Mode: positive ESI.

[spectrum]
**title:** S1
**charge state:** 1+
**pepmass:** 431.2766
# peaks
81.0705, 3 "C6H9+"
95.0861, 5 "C7H11+"
109.1017, 3 "C8H13+"
145.1010, 2 "C11H13+"
147.1170, 3 "C11H15+"
159.1171, 3 "C12H15+"
395.2964, 6
413.2648, 11
413.3066, 7
431.2753, 100 "precursor"
Annotation: Ion formula probably C24H40NaO5+. Confidence 0.76. Retention time: 7.7 min.
Candidates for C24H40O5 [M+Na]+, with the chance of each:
cholic acid, CC(CCC(=O)O)C1CCC2C3C(O)CC4CC(O)CCC4(C)C3CC(O)C12C (0.11)
3alpha,11beta,12beta-Trihydroxy-5beta-cholan-24-oic Acid, CC(CCC(=O)O)C1CCC2C3CCC4CC(O)CCC4(C)C3C(O)C(O)C12C (0.06)
1,3,12-Trihydroxycholan-24-oic acid, CC(CCC(=O)O)C1CCC2C3CCC4CC(O)CC(O)C4(C)C3CC(O)C12C (0.04)
CC(CCC(=O)O)C1(O)CCC2C3C(O)CC4CC(O)CCC4(C)C3CCC21C (0.03)
something else (0.76)

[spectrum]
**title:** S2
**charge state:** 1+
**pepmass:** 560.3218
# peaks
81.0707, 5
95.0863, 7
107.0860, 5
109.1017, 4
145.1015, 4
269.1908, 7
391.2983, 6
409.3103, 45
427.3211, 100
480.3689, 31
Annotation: Ion formula probably C28H50NO8S+. Retention time: 7.7 min.

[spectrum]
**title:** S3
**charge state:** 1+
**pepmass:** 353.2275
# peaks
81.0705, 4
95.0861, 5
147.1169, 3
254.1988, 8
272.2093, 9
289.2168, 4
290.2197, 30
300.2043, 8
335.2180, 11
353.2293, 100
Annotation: Losses from the precursor: H2O to 335.2180. Candidate ion formulas, none certain: C15H33N2O7+ (96% of fragment height). Top candidate: [M+H]+ of C15H32N2O7. Under C15H33N2O7+: fragment formulas: 335.2180 C15H31N2O6+, 147.1169 C11H15+, 95.0861 C7H11+, 81.0705 C6H9+. Retention time: 7.7 min.

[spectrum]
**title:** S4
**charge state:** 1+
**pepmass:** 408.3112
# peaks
147.1169, 13 "C11H15+"
161.1325, 13 "C12H17+"
215.1795, 15 "C16H23+ (C8H19NO4 lost)"
309.2576, 38 "C23H33+ (CH9NO4 lost)"
319.2421, 11 "C24H31+ (H11NO4 lost)"
327.2682, 52 "C23H35O+ (CH7NO3 lost)"
337.2526, 31 "C24H33O+ (H9NO3 lost)"
355.2632, 100 "C24H35O2+ (2 H2O + NH3 lost)"
373.2736, 100 "C24H37O3+ (H2O + NH3 lost)"
391.2841, 30 "C24H39O4+ (NH3 lost)"
Annotation: Tentatively 12-Ketolithocholic acid, CC(CCC(=O)O)C1CCC2C3CCC4CC(O)CCC4(C)C3CC(=O)C12C (C24H38O4, [M+NH4]+). Class: Steroids and steroid derivatives. Confidence 0.56. Retention time: 7.7 min.
Candidates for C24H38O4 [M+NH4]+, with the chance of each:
12-Ketolithocholic acid, CC(CCC(=O)O)C1CCC2C3CCC4CC(O)CCC4(C)C3CC(=O)C12C (0.56)
7beta-Hydroxy-12-oxo-5beta-cholan-24-oic Acid, CC(CCC(=O)O)C1CCC2C3C(O)CC4CCCCC4(C)C3CC(=O)C12C (0.07)
3a,7k-chenodeoxy-cholic-acid, CC(CCC(=O)O)C1CCC2C3C(=O)CC4CC(O)CCC4(C)C3CCC12C (0.06)
something else (0.31)

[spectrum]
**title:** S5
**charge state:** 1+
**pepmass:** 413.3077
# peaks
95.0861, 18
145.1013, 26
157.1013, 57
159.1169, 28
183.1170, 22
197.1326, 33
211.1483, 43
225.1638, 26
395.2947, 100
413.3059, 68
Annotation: By mass alone: 159.1169 C12H15+, 157.1013 C12H13+, 145.1013 C11H13+, 95.0861 C7H11+. Retention time: 7.8 min.

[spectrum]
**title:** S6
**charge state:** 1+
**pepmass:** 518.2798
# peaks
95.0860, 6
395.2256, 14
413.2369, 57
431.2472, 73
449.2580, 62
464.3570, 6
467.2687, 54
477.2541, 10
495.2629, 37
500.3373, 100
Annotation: By mass alone: 95.0860 C7H11+. Retention time: 8.0 min.

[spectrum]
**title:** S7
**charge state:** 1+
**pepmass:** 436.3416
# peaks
95.0860, 17 "C7H11+"
124.0396, 19
130.0653, 17
145.1016, 28 "C11H13+"
147.0443, 29 "C9H7O2+"
309.2578, 100 "C23H33+ (C3H13NO4 lost)"
337.2528, 23 "C24H33O+ (C2H13NO3 lost)"
355.2631, 67 "C24H35O2+ (C2H11NO2 lost)"
373.2748, 81 "C24H37O3+ (C2H9NO lost)"
391.2827, 20
Annotation: Likely formula C26H42O4 ([M+NH4]+, ion C26H46NO4+). Class: Steroids and steroid derivatives. Confidence 0.86. Retention time: 8.1 min.
Candidates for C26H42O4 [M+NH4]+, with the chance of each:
CCOC(=O)CCC(C)C1CCC2C3CCC4CC(O)CCC4(C)C3CC(=O)C12C (in silico) (0.13)
COC(=O)CCC(C)C1CCC2C3CCC4CC(OC)CCC4(C)C3CC(=O)C12C (0.06)
something else (0.81)

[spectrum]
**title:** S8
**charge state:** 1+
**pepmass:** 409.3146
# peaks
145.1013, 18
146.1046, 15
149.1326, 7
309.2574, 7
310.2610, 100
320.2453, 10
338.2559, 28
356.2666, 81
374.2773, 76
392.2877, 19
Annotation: Ion formula probably C24H42NO4+. What was isolated is the M+1 isotope of that ion. Retention time: 8.1 min.

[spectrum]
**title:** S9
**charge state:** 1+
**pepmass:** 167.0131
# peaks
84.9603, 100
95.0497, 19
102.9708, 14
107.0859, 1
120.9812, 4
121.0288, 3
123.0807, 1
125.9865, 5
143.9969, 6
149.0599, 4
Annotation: Likely inorganic or metal-containing ion. Confidence 0.80. Retention time: 8.2 min.

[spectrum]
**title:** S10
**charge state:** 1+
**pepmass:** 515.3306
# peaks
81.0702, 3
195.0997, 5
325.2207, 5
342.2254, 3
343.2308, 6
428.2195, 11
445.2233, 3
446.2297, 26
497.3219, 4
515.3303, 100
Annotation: Losses from the precursor: H2O to 497.3219. By mass alone: 81.0702 C6H9+. Retention time: 8.2 min.

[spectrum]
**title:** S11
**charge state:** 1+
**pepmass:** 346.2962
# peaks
81.0706, 39 "C6H9+"
95.0860, 43 "C7H11+"
121.1015, 35 "C9H13+"
246.2219, 55 "C17H28N+ (C2H12O4 lost)"
247.2061, 50 "C17H27O+ (C2H13NO3 lost)"
251.2010, 31 "C16H27O2+ (C3H13NO2 lost)"
265.2166, 62 "C17H29O2+ (C2H11NO2 lost)"
275.2019, 62
293.2108, 100
311.2222, 37
Annotation: Ion formula probably C19H40NO4+. A better scan would help confirm this. Confidence 0.80. Retention time: 8.2 min.

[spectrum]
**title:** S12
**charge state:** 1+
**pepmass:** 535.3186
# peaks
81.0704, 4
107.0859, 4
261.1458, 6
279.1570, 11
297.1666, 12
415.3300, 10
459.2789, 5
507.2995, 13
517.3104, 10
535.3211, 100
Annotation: Losses from the precursor: H2O to 517.3104. By mass alone: 107.0859 C8H11+, 81.0704 C6H9+. Retention time: 8.5 min.

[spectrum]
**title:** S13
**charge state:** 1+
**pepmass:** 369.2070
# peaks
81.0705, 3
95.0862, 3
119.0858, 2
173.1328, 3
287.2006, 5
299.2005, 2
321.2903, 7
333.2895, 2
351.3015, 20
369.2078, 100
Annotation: By mass alone: 173.1328 C13H17+, 119.0858 C9H11+, 95.0862 C7H11+, 81.0705 C6H9+. Retention time: 8.6 min.

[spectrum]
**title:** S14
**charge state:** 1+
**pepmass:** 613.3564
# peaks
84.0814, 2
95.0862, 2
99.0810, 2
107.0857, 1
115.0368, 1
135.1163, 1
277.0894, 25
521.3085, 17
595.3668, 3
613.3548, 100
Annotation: By mass alone: 107.0857 C8H11+, 99.0810 C6H11O+, 95.0862 C7H11+, 84.0814 C5H10N+. Retention time: 8.6 min.

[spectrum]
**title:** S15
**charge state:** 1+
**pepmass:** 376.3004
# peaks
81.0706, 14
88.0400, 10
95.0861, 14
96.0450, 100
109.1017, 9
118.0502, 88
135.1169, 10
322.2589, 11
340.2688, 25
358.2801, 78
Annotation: By mass alone: 135.1169 C10H15+, 118.0502 C4H8NO3+, 109.1017 C8H13+, 96.0450 C5H6NO+, 95.0861 C7H11+, 88.0400 C3H6NO2+, 81.0706 C6H9+. Retention time: 8.7 min.

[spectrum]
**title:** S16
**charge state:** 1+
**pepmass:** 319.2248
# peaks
81.0707, 13 "C6H9+"
93.0704, 13 "C7H9+"
95.0862, 14 "C7H11+"
105.0704, 13 "C8H9+"
109.1018, 13 "C8H13+"
171.1168, 13 "C13H15+ (C5H17NaO3 lost)"
255.2107, 22
273.2211, 27
301.2158, 27 "C18H30NaO2+ (H2O lost)"
319.2242, 100 "precursor"
Annotation: Ion formula C18H32NaO3+; adduct and structure open. This ion alone may not settle the call. Confidence 0.95. Retention time: 8.8 min.

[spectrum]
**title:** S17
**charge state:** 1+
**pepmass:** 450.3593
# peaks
97.1017, 9 "C7H13+"
149.0963, 7 "C10H13O+"
213.1639, 16 "C16H21+"
241.1953, 10 "C18H25+"
253.1954, 8
254.2029, 12
255.2109, 37
379.2997, 10 "C27H39O+ (H9NO3 lost)"
397.3104, 100 "C27H41O2+ (2 H2O + NH3 lost)"
415.3214, 10 "C27H43O3+ (H2O + NH3 lost)"
Annotation: Likely formula C27H44O4 ([M+NH4]+, ion C27H48NO4+). Class: Steroids and steroid derivatives. Confidence 0.87. Retention time: 8.8 min.
Candidates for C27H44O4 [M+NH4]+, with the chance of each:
3beta,7alpha-Dihydroxy-5-cholestenoate, CC(CCCC(C)C1CCC2C3C(O)C=C4CC(O)CCC4(C)C3CCC12C)C(=O)O (0.17)
CC(CCCC(C)C1CCC2C3=CCC4CC(O)CCC4(C)C3CC(O)C21C)C(=O)O (in silico) (0.03)
something else (0.80)

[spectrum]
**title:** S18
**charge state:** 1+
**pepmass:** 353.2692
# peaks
81.0705, 58 "C6H9+"
93.0704, 35 "C7H9+"
95.0861, 55 "C7H11+"
107.0860, 36 "C8H11+"
121.1015, 33 "C9H13+"
135.1170, 33 "C10H15+"
243.2108, 37 "C18H27+ (C3H10O4 lost)"
261.2214, 81 "C18H29O+ (C3H8O3 lost)"
305.2949, 51
335.3054, 100
Annotation: Likely formula C21H36O4 ([M+H]+, ion C21H37O4+). Confidence 0.95. Retention time: 8.8 min.

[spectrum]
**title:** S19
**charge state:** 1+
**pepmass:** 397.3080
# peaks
95.0861, 20 "C7H11+"
97.1016, 17 "C7H13+"
107.0859, 19 "C8H11+"
147.1170, 16 "C11H15+"
159.1167, 22 "C12H15+"
213.1641, 19 "C16H21+ (C11H20O2 lost)"
254.2024, 16 "C19H26+•"
255.2109, 44 "C19H27+ (C8H14O2 lost)"
379.3142, 27
397.3093, 100 "precursor"
Annotation: Ion formula C27H41O2+; adduct and structure open. Class: Steroids and steroid derivatives. A better scan would help confirm this. Confidence 0.90. Retention time: 8.8 min.

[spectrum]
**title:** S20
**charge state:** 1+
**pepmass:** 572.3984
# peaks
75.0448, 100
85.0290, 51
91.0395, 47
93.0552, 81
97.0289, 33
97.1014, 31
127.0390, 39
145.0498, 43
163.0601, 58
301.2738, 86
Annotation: By mass alone: 97.1014 C7H13+, 97.0289 C5H5O2+, 93.0552 C3H9O3+, 91.0395 C3H7O3+, 85.0290 C4H5O2+, 75.0448 C3H7O2+. Retention time: 8.9 min.

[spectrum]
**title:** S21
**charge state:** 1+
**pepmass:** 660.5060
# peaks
81.0705, 23 "C6H9+"
109.1016, 23 "C8H13+"
151.1119, 21 "C10H15O+"
155.1067, 23 "C9H15O2+"
173.1175, 44 "C9H17O3+"
189.1123, 25 "C9H17O4+"
195.1380, 46 "C12H19O2+"
213.1485, 36 "C12H21O3+"
277.2162, 100 "C18H29O2+"
295.2268, 54 "C18H31O3+"
Annotation: Ion formula probably C36H70NO9+. This ion alone may not settle the call. Confidence 0.56. Retention time: 9.0 min.

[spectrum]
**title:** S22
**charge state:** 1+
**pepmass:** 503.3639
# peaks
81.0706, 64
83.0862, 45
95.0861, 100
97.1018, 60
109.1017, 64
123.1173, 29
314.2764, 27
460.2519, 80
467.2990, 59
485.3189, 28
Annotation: By mass alone: 123.1173 C9H15+, 109.1017 C8H13+, 97.1018 C7H13+, 95.0861 C7H11+, 83.0862 C6H11+, 81.0706 C6H9+. Retention time: 9.3 min.

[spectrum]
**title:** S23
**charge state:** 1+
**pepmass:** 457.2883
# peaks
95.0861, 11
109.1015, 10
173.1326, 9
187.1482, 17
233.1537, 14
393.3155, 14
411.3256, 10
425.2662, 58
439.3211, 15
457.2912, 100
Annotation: By mass alone: 173.1326 C13H17+, 109.1015 C8H13+, 95.0861 C7H11+. Retention time: 9.4 min.

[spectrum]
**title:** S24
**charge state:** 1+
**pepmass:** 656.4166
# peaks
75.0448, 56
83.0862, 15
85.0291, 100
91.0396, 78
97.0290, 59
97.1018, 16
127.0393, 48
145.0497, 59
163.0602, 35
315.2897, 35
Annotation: By mass alone: 127.0393 C6H7O3+, 97.1018 C7H13+, 97.0290 C5H5O2+, 91.0396 C3H7O3+, 85.0291 C4H5O2+, 83.0862 C6H11+, 75.0448 C3H7O2+. Candidate ion formulas, none certain: C38H58NO8+ (100% of fragment height). Retention time: 9.4 min.

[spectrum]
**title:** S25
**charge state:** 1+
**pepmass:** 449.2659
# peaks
81.0705, 71 "C6H9+"
95.0861, 100 "C7H11+"
109.1016, 54 "C8H13+"
135.1169, 42 "C10H15+"
136.9999, 64
155.0105, 73
248.2455, 49
313.2737, 60 "C19H37O3+ (CH6NaO4P lost)"
340.2928, 54
449.2664, 55 "precursor"
Annotation: Ion formula probably C20H43NaO7P+. This ion alone may not settle the call. Confidence 0.61. Retention time: 9.4 min.

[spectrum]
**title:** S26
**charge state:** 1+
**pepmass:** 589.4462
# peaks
81.0705, 32 "C6H9+"
93.0705, 20 "C7H9+"
95.0861, 28 "C7H11+"
97.1016, 24 "C7H13+"
99.0810, 31 "C6H11O+"
107.0860, 19 "C8H11+"
125.0965, 19 "C8H13O+"
553.4265, 19 "C36H57O4+ (2 H2O lost)"
571.4363, 36 "C36H59O5+ (H2O lost)"
589.4503, 100 "precursor"
Annotation: Ion formula probably C36H61O6+. This ion alone may not settle the call. Confidence 0.80. Retention time: 9.5 min.

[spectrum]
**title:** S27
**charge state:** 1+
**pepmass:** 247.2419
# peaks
81.0705, 44 "C6H9+ (C12H22 lost)"
93.0704, 22 "C7H9+ (C11H22 lost)"
95.0861, 61 "C7H11+ (C11H20 lost)"
98.9847, 100
109.1016, 35 "C8H13+ (C10H18 lost)"
121.1015, 55 "C9H13+ (C9H18 lost)"
124.0872, 99
135.1170, 54 "C10H15+ (C8H16 lost)"
173.0211, 37
247.2422, 66 "precursor"
Annotation: Ion formula C18H31+; adduct and structure open. Confidence 0.94. Retention time: 9.5 min.

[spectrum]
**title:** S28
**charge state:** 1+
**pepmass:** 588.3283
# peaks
81.0706, 3
83.0863, 2
95.0860, 3
97.1018, 3
123.0445, 2
125.0964, 2
214.0476, 100 "C10H9NNaO3+"
266.2119, 5 "C16H28NO2+"
397.2718, 5 "C24H38NaO3+ (C10H9NO3 lost)"
588.3293, 71 "precursor"
Annotation: Likely formula C34H47NO6 ([M+Na]+, ion C34H47NNaO6+). This ion alone may not settle the call. Confidence 0.84. Retention time: 9.6 min.

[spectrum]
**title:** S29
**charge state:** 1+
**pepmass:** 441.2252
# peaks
81.0706, 8 "C6H9+"
93.0704, 5 "C7H9+"
95.0861, 10 "C7H11+"
109.1016, 11 "C8H13+"
115.0370, 9 "C3H8NaO3+"
121.1014, 8 "C9H13+"
135.1170, 5 "C10H15+"
149.0962, 13 "C10H13O+"
165.0912, 8 "C10H13O2+"
441.2240, 100 "precursor"
Annotation: Ion formula probably C24H34NaO6+. Confidence 0.53. Retention time: 9.6 min.

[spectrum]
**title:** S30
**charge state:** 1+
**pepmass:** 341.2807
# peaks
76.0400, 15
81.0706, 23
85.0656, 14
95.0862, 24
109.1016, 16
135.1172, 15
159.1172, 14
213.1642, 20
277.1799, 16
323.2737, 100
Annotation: By mass alone: 135.1172 C10H15+, 109.1016 C8H13+, 95.0862 C7H11+, 85.0656 C5H9O+, 81.0706 C6H9+, 76.0400 C2H6NO2+. Retention time: 9.7 min.

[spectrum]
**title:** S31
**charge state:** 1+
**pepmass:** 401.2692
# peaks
95.0861, 6 "C7H11+"
135.1169, 4 "C10H15+"
149.1326, 4 "C11H17+"
151.0755, 100 "C9H11O2+"
177.0911, 13 "C11H13O2+"
191.1067, 68 "C12H15O2+"
205.1225, 25 "C13H17O2+ (C12H20O2 lost)"
263.2005, 5 "C17H27O2+ (C8H10O2 lost)"
383.2575, 5 "C25H35O3+ (H2O lost)"
401.2678, 7 "precursor"
Annotation: Tentatively 11'-carboxy-gamma-tocotrienol, CC(=CCCC1(C)CCc2cc(O)c(C)c(C)c2O1)CCC=C(C)CCC(=O)O (C25H36O4, [M+H]+). Class: Prenol lipids. Confidence 0.58. Retention time: 9.7 min.
Candidates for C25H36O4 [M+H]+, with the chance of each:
11'-carboxy-gamma-tocotrienol, CC(=CCCC1(C)CCc2cc(O)c(C)c(C)c2O1)CCC=C(C)CCC(=O)O (0.58)
something else (0.42)

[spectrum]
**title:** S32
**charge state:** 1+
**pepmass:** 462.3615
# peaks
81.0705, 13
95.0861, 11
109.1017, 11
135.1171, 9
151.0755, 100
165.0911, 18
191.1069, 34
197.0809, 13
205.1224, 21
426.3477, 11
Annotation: By mass alone: 135.1171 C10H15+, 109.1017 C8H13+, 95.0861 C7H11+, 81.0705 C6H9+. Candidate ion formulas, none certain: C25H52NO4S+ (82% of fragment height). Retention time: 9.8 min.

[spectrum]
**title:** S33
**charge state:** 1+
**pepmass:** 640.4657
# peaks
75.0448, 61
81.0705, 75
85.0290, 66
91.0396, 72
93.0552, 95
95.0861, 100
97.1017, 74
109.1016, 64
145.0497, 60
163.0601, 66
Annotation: By mass alone: 109.1016 C8H13+, 97.1017 C7H13+, 95.0861 C7H11+, 93.0552 C3H9O3+, 91.0396 C3H7O3+, 85.0290 C4H5O2+, 81.0705 C6H9+, 75.0448 C3H7O2+. Retention time: 9.8 min.

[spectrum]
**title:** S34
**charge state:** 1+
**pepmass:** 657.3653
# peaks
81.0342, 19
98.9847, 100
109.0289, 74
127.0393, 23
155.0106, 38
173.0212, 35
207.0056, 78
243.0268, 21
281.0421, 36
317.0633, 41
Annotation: By mass alone: 127.0393 C6H7O3+, 109.0289 C6H5O2+, 81.0342 C5H5O+. Retention time: 9.8 min.

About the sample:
Organism: Mus musculus
MS platform: Q Exactive
Preparation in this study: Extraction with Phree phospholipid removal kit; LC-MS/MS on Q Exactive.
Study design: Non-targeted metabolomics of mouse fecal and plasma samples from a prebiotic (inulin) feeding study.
Material: feces
Treatment: inulin prebiotic
Extract: Phree phospholipid removal kit
Study: Plasma and Fecal Samples
